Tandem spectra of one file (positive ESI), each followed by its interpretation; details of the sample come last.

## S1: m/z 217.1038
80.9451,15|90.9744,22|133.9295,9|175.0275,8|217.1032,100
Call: Reads as inorganic or metal-containing ion. A better scan would help confirm this. Estimated probability 0.73. Observed at 792 s.

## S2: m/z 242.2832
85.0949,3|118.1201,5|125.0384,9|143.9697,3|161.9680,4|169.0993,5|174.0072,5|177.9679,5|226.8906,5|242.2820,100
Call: Composition C16H36N+; not identified further. Observed at 794 s.

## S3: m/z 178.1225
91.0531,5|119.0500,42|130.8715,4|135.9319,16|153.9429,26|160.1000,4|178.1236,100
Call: Neutral losses: C3H9N to 119.0500. Fragments with one fitting formula: 91.0531 C7H7+. Observed at 813 s.

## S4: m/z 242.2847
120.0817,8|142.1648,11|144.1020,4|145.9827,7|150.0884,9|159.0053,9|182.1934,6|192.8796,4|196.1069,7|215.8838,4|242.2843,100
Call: Ion formula probably C16H36N+. A better scan would help confirm this. Observed at 794 s.

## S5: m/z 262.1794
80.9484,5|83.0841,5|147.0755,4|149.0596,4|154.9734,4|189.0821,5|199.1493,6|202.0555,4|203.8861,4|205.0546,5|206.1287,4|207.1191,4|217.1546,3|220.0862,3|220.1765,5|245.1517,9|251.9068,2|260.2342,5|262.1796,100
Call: Composition C16H24NO2+; not identified further. Observed at 815 s.

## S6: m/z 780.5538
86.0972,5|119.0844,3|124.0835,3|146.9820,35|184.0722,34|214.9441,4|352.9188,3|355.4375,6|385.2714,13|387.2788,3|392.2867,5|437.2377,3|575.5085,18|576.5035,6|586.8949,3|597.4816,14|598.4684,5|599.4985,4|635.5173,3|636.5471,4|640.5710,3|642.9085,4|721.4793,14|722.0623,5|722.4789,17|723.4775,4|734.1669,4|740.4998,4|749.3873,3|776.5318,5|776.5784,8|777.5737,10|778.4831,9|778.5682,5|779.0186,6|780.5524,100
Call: Ion formula probably C44H79NO8P+. Observed at 814 s.

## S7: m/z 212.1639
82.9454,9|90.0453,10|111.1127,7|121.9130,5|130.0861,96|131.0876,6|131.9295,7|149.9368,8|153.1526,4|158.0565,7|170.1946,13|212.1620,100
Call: C12H22NO2+; most likely C12H21NO2 as [M+H]+. No structure assigned. A better scan would help confirm this. Estimated probability 0.81. Observed at 787 s.
Chance of each structure for C12H21NO2 [M+H]+: 1-(cyclohexylamino)cyclopentane-1-carboxylic acid, O=C(O)C1(NC2CCCCC2)CCCC1: 13%; cyclohexyl piperidine-2-carboxylate, O=C(OC1CCCCC1)C1CCCCN1: 4%; cyclohexyl piperidine-1-carboxylate, O=C(OC1CCCCC1)N1CCCCC1: 3%; other: 80%

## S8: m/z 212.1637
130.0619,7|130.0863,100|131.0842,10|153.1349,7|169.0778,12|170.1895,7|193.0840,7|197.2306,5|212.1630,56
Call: C12H22NO2+; most likely C12H21NO2 as [M+H]+. No structure assigned. Estimated probability 0.85. Observed at 789 s.
Chance of each structure for C12H21NO2 [M+H]+: 1-(cyclohexylamino)cyclopentane-1-carboxylic acid, O=C(O)C1(NC2CCCCC2)CCCC1: 15%; cyclohexyl piperidine-2-carboxylate, O=C(OC1CCCCC1)C1CCCCN1: 4%; cyclohexyl piperidine-1-carboxylate, O=C(OC1CCCCC1)N1CCCCC1: 4%; other: 77%

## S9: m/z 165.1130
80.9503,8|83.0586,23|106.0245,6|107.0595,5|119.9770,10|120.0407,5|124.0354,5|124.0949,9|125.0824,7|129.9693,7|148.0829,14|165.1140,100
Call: Ion formula probably C8H13N4+. Observed at 797 s.

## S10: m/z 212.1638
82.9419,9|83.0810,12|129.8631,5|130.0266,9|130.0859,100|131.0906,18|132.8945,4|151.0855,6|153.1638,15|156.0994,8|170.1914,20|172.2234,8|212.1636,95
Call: Composition C12H22NO2+; not identified further. A better scan would help confirm this. Estimated probability 0.97. Observed at 786 s.
Chance of each structure for C12H21NO2 [M+H]+: 1-cyclohexylpiperidine-2-carboxylic acid, O=C(O)C1CCCCN1C1CCCCC1: 22%; 1-(cyclohexylamino)cyclopentane-1-carboxylic acid, O=C(O)C1(NC2CCCCC2)CCCC1: 18%; cyclohexyl piperidine-2-carboxylate, O=C(OC1CCCCC1)C1CCCCN1: 4%; other: 56%

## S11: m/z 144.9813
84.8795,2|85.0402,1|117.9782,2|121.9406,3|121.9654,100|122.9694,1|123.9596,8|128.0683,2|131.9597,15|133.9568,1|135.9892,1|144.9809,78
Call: Reads as inorganic or metal-containing ion. Estimated probability 0.80. Observed at 805 s.

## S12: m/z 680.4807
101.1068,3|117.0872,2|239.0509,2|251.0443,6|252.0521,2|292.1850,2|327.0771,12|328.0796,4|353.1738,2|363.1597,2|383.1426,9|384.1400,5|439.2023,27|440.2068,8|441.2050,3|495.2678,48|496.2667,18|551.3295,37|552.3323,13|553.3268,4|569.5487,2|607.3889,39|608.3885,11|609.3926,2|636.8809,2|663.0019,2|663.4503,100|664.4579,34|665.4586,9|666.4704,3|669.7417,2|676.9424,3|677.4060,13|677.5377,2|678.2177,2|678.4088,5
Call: Likely Tris(2,4-di-tert-butylphenyl)phosphate, CC(C)(C)c1ccc(OP(=O)(Oc2ccc(C(C)(C)C)cc2C(C)(C)C)Oc2ccc(C(C)(C)C)cc2C(C)(C)C)c(C(C)(C)C)c1 or a close isomer (C42H63O4P, [M+NH4]+). Estimated probability 0.83. Observed at 802 s.
Chance of each structure for C42H63O4P [M+NH4]+: Tris(2,4-di-tert-butylphenyl)phosphate, CC(C)(C)c1ccc(OP(=O)(Oc2ccc(C(C)(C)C)cc2C(C)(C)C)Oc2ccc(C(C)(C)C)cc2C(C)(C)C)c(C(C)(C)C)c1: 40%; other: 60%

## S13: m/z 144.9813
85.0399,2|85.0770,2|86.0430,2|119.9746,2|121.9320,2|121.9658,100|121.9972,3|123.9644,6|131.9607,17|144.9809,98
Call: Reads as inorganic or metal-containing ion. Estimated probability 0.80. Observed at 804 s.

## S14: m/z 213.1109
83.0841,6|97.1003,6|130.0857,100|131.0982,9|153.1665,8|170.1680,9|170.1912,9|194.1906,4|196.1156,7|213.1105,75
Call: Fragments with one fitting formula: 97.1003 C7H13+, 83.0841 C6H11+. Observed at 790 s.

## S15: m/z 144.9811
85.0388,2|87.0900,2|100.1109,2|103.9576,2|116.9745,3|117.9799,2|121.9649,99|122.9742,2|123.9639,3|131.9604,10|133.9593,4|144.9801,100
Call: Reads as inorganic or metal-containing ion. Estimated probability 0.80. Observed at 807 s.

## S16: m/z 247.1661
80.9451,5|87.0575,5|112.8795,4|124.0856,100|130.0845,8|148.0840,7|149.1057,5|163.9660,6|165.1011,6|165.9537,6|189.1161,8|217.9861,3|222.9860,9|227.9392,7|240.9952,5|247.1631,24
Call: Ion formula probably C12H19N6+. A better scan would help confirm this. Estimated probability 0.90. Observed at 786 s.

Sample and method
Organism or sample type: Mus musculus
Acquired on: maXis
Health: autism spectrum disorder model
Study: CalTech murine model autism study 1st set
